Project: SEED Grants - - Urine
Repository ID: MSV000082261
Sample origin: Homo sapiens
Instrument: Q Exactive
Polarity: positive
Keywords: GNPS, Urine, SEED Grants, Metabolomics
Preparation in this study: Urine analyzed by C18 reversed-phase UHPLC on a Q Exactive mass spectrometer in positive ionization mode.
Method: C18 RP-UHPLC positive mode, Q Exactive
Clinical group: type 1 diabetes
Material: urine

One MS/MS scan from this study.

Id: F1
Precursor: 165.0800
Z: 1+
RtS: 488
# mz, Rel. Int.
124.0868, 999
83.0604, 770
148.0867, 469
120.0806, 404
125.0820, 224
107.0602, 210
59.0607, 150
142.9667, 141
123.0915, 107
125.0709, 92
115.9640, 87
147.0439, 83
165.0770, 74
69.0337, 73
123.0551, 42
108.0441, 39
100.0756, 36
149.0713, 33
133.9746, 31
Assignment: Low-mass fragments fit 120.0806 C8H10N+, 59.0607 C2H7N2+.
